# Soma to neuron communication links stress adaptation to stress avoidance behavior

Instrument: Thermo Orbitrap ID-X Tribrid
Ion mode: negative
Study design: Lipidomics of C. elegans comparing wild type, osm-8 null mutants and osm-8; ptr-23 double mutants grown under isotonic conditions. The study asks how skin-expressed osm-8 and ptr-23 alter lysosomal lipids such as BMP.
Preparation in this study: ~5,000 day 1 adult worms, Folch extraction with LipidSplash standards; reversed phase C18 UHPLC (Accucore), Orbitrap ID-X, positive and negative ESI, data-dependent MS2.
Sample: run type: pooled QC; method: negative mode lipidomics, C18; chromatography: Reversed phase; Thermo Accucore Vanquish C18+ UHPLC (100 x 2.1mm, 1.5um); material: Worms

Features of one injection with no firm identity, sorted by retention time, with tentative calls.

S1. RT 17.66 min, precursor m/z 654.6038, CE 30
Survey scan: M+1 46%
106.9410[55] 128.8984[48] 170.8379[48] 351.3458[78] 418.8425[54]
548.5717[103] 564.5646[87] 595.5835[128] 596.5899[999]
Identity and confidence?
Likely inorganic or metal-containing ion. Estimated probability 0.80.

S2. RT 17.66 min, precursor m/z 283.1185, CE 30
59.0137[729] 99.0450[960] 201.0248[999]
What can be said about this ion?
Ion formula probably C14H19O6-. A better scan would help confirm this. Estimated probability 0.83. The spectrum may be mixed.

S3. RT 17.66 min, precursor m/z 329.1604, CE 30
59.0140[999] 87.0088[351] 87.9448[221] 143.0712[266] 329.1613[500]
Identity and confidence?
Composition C16H25O7-; not identified further. A better scan would help confirm this. Estimated probability 0.93. The spectrum may be mixed.

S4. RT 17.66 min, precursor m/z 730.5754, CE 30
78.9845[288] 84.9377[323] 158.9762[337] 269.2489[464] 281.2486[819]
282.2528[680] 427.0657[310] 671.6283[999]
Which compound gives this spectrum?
Ion formula probably C41H81NO7P-. A better scan would help confirm this. Some main peaks are unassigned, so the spectrum may be mixed. The spectrum may be mixed.

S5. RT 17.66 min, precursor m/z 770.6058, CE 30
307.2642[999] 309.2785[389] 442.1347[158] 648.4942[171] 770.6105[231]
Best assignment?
Ion formula probably C44H85NO7P-. The spectrum may be mixed.

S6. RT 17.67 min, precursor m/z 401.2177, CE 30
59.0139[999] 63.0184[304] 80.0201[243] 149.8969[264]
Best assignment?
Ion formula probably C20H33O8-. Estimated probability 0.89. The spectrum may be mixed.

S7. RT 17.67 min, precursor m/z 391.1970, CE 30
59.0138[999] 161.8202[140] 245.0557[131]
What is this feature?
Ion formula probably C18H31O9-. Estimated probability 0.64. The spectrum may be mixed.

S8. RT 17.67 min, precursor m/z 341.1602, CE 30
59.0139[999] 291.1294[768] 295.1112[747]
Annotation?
Ion formula probably C17H25O7-. The spectrum may be mixed.

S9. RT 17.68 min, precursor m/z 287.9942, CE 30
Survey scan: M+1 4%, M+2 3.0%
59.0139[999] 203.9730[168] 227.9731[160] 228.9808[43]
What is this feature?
Losses from the precursor: C2H4O2 to 227.9731. Tentative formulas, best first: C8H8N3O5P2- 0.55; C6H11NO8PS- 0.14. Top candidate: [M-H]- of C8H9N3O5P2. Under C8H8N3O5P2-: fragments: 227.9731 C6H4N3O3P2-, 203.9730 C4H4N3O3P2-, 59.0139 C2H3O2-.

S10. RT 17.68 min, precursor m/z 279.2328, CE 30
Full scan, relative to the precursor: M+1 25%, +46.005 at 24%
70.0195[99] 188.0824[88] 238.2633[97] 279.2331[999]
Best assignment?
Composition C18H31O2-; not identified further. Possibly formed in the source.

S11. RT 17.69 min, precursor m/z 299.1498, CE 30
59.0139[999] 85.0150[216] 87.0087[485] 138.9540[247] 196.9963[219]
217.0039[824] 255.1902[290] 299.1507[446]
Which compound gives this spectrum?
Ion formula probably C15H23O6-. This ion alone may not settle the call. The spectrum may be mixed.

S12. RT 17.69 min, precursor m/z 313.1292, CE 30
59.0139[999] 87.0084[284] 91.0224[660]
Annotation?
Ion formula probably C15H21O7-. This ion alone may not settle the call. Estimated probability 0.80. The spectrum may be mixed.

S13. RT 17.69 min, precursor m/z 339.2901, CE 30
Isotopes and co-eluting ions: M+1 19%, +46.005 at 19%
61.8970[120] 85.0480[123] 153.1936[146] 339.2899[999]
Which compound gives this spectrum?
Ion formula probably C21H39O3-.

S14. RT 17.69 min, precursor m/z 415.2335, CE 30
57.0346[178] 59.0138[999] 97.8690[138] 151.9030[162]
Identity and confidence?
Composition C21H35O8-; not identified further. A better scan would help confirm this. Estimated probability 0.96. The spectrum may be mixed.

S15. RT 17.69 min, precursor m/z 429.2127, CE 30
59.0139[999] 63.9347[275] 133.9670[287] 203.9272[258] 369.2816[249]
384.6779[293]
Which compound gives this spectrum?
Ion formula probably C21H33O9-. A better scan would help confirm this. Some main peaks are unassigned, so the spectrum may be mixed. The spectrum may be mixed.

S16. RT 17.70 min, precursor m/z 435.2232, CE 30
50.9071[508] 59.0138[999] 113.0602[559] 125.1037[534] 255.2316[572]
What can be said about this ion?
Ion formula probably C20H35O10-. This ion alone may not settle the call. The spectrum may be mixed.

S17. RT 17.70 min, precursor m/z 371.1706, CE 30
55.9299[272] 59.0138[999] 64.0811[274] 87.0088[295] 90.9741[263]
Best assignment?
Ion formula probably C18H27O8-. Estimated probability 0.72. The spectrum may be mixed.

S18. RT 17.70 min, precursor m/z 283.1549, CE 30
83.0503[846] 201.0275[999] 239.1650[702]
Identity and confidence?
Losses from the precursor: CO2 to 239.1650. Assigned ions: 239.1650 C14H23O3-, 83.0503 C5H7O-. Ion formula probably C15H23O5-. Estimated probability 0.85. The spectrum may be mixed.

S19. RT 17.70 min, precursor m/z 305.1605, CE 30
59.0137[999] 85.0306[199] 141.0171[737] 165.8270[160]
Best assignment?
Composition C14H25O7-; not identified further. This ion alone may not settle the call. The spectrum may be mixed.

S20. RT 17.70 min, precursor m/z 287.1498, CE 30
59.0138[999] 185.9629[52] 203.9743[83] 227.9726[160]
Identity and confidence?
Ion formula probably C14H23O6-. Estimated probability 0.57. The spectrum may be mixed.

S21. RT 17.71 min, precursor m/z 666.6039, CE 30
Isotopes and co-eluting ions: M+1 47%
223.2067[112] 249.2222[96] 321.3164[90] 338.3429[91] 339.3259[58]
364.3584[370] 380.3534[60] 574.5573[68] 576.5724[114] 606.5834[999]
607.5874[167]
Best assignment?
Losses from the precursor: C2H4O2 to 606.5834. Ion C41H80NO5-, likely [M+CH3COO]- of C39H77NO3; structure open. Class: Sphingolipids. Estimated probability 0.98.

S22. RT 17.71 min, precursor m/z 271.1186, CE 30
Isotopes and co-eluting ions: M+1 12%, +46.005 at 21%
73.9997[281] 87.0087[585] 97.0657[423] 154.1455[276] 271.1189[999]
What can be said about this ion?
Composition C13H19O6-; not identified further. A better scan would help confirm this. Estimated probability 0.96.

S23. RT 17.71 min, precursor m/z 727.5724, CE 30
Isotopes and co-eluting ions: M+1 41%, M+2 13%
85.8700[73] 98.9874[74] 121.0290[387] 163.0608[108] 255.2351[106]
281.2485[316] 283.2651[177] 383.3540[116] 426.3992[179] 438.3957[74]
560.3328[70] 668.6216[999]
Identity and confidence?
Unknown.

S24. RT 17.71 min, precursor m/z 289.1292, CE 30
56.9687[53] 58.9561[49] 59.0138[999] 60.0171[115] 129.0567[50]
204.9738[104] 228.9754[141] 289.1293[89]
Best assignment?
Ion formula probably C13H21O7-. A better scan would help confirm this. Estimated probability 0.79. The spectrum may be mixed.

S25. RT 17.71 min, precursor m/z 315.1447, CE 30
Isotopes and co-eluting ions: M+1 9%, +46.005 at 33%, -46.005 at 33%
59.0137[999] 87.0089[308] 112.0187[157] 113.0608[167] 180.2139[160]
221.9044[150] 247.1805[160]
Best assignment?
Main product ions: 113.0608 C6H9O2-, 87.0089 C3H3O3-, 59.0137 C2H3O2-. Ion formula probably C15H23O7-. Estimated probability 0.84.

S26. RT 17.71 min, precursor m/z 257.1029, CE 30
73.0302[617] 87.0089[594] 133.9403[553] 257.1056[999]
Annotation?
Ion formula probably C12H17O6-. Estimated probability 0.60. The spectrum may be mixed.

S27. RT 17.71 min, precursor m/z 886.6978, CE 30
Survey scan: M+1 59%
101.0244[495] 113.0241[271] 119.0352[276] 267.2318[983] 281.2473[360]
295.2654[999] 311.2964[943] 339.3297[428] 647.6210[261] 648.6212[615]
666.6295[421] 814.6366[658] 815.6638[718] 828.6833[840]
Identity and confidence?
Ion formula probably C50H96NO11-.

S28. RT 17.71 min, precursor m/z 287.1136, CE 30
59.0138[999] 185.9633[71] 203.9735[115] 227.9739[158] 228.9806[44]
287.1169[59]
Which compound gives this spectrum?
Ion formula probably C13H19O7-. Estimated probability 0.56. The spectrum may be mixed.

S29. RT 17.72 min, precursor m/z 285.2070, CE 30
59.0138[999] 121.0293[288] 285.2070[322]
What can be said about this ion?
Ion formula probably C16H29O4-. Estimated probability 0.78. The spectrum may be mixed.
